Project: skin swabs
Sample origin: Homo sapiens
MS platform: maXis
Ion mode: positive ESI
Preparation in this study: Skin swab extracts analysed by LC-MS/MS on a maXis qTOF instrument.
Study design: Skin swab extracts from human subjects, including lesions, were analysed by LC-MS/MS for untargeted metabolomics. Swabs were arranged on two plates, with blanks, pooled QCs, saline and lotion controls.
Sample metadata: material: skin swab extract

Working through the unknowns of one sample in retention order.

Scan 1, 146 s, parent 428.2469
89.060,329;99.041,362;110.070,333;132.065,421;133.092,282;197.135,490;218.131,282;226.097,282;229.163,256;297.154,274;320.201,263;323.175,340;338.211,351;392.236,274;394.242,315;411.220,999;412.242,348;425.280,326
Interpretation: Mass differences fit NH3 to 411.220. Low-mass fragments fit 89.060 C4H9O2+.

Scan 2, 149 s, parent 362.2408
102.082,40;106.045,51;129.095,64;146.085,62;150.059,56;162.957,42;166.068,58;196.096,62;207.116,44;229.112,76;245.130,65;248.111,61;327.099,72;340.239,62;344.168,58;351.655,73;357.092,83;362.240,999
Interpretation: The ion is C18H33N3NaO3+. Another ion of the same compound would help confirm this.

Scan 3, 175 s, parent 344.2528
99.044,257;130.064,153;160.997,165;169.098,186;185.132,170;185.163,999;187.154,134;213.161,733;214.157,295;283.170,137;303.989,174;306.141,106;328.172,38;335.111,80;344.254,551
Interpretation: Tentative formulas, best first: C17H34N3O4+ 0.14.

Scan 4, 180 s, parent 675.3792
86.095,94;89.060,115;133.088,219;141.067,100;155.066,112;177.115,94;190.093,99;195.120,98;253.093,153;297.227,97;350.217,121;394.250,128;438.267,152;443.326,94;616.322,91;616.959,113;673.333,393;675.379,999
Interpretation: Low-mass fragments fit 89.060 C4H9O2+, 86.095 C5H12N+.

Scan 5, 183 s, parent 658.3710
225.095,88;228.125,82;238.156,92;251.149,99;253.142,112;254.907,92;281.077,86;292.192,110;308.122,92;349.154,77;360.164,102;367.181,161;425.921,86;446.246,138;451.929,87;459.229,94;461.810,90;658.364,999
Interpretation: Tentative formulas, best first: C33H57NO10P+ 0.15.

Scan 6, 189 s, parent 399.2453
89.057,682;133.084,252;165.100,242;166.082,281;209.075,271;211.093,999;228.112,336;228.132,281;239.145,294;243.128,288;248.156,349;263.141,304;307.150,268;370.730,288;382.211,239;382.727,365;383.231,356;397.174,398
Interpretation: Best ion formula, uncertain: C18H39O7S+. The call may need more than this one scan. Some main peaks are unassigned, so the spectrum may be mixed.

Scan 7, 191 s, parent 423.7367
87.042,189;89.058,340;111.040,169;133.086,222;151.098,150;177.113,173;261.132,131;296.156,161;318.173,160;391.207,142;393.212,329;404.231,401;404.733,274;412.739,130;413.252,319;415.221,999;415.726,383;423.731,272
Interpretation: Low-mass fragments fit 89.058 C4H9O2+, 87.042 C4H7O2+.

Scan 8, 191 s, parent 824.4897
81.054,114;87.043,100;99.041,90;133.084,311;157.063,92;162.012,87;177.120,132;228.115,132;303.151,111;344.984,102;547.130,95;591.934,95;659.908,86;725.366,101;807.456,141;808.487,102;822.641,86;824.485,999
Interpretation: Mass differences fit NH3 to 807.456. Low-mass fragments fit 87.043 C4H7O2+.

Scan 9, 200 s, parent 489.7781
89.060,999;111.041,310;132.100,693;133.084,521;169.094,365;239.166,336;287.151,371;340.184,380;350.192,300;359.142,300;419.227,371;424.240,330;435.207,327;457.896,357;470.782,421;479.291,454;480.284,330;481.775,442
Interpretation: Low-mass fragments fit 89.060 C4H9O2+.

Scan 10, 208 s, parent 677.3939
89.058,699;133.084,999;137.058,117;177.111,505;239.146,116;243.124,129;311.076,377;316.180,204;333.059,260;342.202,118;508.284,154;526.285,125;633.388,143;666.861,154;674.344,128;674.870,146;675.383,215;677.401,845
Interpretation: Low-mass fragments fit 89.058 C4H9O2+.

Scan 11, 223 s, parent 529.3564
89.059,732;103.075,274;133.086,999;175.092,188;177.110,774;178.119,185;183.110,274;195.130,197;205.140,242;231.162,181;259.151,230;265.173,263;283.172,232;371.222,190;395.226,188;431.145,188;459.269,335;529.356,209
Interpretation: Low-mass fragments fit 89.059 C4H9O2+.

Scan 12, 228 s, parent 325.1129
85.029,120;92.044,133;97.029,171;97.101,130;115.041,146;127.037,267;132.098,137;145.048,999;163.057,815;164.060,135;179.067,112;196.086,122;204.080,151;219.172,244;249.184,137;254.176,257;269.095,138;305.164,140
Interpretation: The ion is C12H21O10+. Some main peaks are unassigned, so the spectrum may be mixed.

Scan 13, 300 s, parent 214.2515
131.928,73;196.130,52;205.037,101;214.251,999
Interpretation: Best ion formula, uncertain: C14H32N+.

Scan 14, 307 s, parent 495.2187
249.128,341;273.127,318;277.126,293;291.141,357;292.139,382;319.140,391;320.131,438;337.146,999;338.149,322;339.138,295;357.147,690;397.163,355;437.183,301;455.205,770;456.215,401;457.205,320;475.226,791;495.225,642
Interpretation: Mass differences fit C8H13NO5 to 292.139.

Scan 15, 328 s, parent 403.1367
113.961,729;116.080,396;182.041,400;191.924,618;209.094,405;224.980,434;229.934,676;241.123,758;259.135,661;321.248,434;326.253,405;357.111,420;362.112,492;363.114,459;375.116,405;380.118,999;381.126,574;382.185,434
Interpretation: Low-mass fragments fit 116.080 C4H10N3O+.

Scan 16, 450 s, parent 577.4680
101.092,45;145.087,40 [C7H13O3+];145.121,999 [C8H17O2+];146.122,111;147.082,45 [C10H11O+];147.129,41;159.136,37;186.193,36;217.184,62;219.100,40;287.203,39;289.233,64;318.205,44;382.771,37;396.759,35;574.406,36;575.369,70;575.405,42
Interpretation: Best ion formula, uncertain: C32H65O8+. (p = 0.70).
Chance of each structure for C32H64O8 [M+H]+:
0.12 1,6,11,16,21,26,31,36-octaoxacyclotetracontane, C1CCOCCCCOCCCCOCCCCOCCCCOCCCCOCCCCOCCCCOC1
0.88 none of these

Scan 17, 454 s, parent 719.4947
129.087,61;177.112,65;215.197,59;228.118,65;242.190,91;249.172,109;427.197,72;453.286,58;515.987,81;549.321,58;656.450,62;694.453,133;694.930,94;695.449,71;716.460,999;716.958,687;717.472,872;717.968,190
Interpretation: Best ion formula, uncertain: C36H72NaO12+.

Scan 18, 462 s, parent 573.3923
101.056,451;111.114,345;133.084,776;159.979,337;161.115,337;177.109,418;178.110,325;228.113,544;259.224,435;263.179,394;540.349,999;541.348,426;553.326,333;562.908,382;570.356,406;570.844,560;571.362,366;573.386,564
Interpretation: No confident match or formula.

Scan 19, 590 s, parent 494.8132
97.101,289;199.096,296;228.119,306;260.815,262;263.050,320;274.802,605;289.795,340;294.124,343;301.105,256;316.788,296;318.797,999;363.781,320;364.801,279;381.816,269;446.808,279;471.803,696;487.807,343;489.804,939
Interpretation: Mass differences fit CH4S to 446.808. Low-mass fragments fit 97.101 C7H13+.
